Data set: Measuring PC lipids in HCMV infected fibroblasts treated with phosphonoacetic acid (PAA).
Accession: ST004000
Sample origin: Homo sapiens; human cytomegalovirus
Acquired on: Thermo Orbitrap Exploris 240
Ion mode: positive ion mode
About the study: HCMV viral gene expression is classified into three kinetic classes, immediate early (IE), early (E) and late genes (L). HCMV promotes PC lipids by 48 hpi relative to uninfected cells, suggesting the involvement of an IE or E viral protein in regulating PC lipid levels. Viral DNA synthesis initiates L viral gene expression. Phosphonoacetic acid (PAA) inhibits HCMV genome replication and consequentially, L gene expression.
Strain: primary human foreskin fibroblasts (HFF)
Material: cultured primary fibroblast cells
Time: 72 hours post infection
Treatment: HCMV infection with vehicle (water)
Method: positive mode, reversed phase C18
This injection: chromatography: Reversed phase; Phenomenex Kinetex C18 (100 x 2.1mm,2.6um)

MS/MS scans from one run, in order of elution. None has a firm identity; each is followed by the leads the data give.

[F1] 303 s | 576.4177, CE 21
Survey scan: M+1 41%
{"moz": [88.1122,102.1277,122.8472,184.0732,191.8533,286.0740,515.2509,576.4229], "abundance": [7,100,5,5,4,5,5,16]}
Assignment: Unassigned.

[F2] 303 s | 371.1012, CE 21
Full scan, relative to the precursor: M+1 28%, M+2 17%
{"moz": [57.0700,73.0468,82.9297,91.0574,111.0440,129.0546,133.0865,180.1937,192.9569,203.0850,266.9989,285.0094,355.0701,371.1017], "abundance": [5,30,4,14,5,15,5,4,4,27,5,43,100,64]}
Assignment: Reads as siloxane background ion. Confidence 0.95.

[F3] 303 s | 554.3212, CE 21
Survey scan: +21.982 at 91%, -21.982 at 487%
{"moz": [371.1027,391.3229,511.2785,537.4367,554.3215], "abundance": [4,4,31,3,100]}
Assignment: A weak lead: LPE 22:3, C27H50NO7P, [M+Na]+. Confidence 0.51.
Annotated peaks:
- m/z 511.2785 C25H45NaO7P+ (C2H5N lost)
- m/z 554.3215 C27H50NNaO7P+ (precursor)

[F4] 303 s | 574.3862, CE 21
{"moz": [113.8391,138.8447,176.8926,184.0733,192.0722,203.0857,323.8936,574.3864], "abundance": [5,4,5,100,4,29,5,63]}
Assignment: Tentative composition C30H57NO7P+. Confidence 0.63.
Annotated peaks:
- m/z 184.0733 C5H15NO4P+
- m/z 203.0857 C16H11+
- m/z 574.3864 C30H57NO7P+ (precursor)

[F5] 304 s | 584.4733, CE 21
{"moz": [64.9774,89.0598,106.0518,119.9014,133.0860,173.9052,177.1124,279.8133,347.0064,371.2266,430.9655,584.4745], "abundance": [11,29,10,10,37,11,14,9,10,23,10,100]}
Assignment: [M+NH4]+ of C30H62O9; a weak lead is CCCCCCCCCCCCCCOCCOCCOCCOCCOCCOCCOCCOCCO or something close to it. A better scan would help confirm this. Confidence 0.66.
Annotated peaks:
- m/z 89.0598 C4H9O2+
- m/z 133.0860 C6H13O3+
- m/z 177.1124 C8H17O4+
- m/z 371.2266 C16H35O9+
- m/z 584.4745 C30H66NO9+ (precursor)
Candidates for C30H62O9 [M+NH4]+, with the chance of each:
- CCCCCCCCCCCCCCOCCOCCOCCOCCOCCOCCOCCOCCO 66%
- something else 34%

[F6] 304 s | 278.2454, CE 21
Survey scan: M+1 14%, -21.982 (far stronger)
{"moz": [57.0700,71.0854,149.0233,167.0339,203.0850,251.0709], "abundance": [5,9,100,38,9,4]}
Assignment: No confident match or formula.

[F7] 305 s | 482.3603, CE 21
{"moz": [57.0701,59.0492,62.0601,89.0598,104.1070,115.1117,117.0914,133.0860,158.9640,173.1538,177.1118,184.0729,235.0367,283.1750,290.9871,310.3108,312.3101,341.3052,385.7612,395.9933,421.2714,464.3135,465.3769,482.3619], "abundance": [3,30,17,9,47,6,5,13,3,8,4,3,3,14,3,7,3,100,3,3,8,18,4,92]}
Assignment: A weak lead: LPC O-16:0, C24H52NO6P, [M+H]+. A better scan would help confirm this. Confidence 0.64. The spectrum may be mixed.
Annotated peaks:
- m/z 59.0492 C3H7O+
- m/z 62.0601 C2H8NO+
- m/z 104.1070 C5H14NO+
- m/z 115.1117 C7H15O+
- m/z 117.0914 C6H13O2+
- m/z 173.1538 C10H21O2+
- m/z 310.3108 C20H40NO+
- m/z 341.3052 C21H41O3+
- m/z 482.3619 C24H53NO6P+ (precursor)

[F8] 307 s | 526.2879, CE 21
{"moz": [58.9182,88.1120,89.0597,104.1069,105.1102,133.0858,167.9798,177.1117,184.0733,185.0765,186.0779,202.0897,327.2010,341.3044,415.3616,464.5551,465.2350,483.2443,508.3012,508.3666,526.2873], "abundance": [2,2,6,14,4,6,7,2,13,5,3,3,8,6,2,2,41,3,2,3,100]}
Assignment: Unassigned. The spectrum may be mixed.

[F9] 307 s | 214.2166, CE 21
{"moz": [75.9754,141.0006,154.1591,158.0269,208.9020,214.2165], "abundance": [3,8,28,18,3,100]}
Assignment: Tentative composition C13H28NO+.

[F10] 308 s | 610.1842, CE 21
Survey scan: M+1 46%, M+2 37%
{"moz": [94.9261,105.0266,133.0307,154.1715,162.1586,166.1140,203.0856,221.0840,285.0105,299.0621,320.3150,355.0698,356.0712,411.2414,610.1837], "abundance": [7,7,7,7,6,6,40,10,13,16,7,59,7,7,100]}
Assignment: Reads as siloxane background ion. Confidence 0.95.

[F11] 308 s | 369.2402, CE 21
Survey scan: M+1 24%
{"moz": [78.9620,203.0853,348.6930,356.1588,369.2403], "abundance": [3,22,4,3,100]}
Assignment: Composition C19H38KO4+; not identified further. This ion alone may not settle the call.

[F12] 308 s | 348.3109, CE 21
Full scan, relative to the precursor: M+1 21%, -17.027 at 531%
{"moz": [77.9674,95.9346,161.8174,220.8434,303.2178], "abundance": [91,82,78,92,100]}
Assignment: Composition C19H42NO4+; not identified further. This ion alone may not settle the call.

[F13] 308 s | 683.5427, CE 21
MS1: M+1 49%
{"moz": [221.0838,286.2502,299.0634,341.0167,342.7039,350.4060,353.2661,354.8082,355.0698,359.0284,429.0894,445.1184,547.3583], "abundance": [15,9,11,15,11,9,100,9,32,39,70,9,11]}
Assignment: Reads as siloxane background ion. Confidence 0.95.

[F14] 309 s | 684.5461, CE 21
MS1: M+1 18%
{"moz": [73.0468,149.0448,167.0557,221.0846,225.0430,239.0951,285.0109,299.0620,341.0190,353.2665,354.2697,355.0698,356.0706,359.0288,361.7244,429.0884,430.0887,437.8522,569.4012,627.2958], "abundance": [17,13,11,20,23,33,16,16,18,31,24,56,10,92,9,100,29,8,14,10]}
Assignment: Reads as siloxane background ion. Confidence 0.95.

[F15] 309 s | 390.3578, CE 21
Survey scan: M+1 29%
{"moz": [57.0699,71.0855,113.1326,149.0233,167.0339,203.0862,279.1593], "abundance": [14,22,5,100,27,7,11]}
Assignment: Composition C22H48NO4+; not identified further.

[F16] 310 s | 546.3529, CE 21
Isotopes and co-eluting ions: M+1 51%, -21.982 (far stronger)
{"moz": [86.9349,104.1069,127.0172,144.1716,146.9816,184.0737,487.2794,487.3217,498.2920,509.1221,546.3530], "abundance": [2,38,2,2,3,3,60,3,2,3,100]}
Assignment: A weak lead: LPC 18:0, C26H54NO7P, [M+Na]+. Confidence 0.69.
Annotated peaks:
- m/z 104.1069 C5H14NO+
- m/z 146.9816 C2H5NaO4P+
- m/z 487.2794 C23H45NaO7P+ (C3H9N lost)
- m/z 546.3530 C26H54NNaO7P+ (precursor)

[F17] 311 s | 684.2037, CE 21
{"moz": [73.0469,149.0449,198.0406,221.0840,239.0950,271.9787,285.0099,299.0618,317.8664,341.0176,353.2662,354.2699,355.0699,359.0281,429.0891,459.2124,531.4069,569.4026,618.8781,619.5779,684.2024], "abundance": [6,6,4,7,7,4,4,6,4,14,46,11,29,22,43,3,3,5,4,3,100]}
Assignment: Reads as siloxane background ion. A better scan would help confirm this. Confidence 0.93. The spectrum may be mixed.

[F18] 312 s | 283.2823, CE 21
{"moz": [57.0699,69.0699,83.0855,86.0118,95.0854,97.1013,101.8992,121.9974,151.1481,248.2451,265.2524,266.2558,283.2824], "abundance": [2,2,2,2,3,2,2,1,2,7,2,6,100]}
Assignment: Composition C18H36NO+; not identified further. What was isolated is the M+1 isotope of that ion. The spectrum may be mixed.

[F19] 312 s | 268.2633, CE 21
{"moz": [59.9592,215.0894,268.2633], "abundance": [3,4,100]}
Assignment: Composition C17H34NO+; not identified further. A better scan would help confirm this.
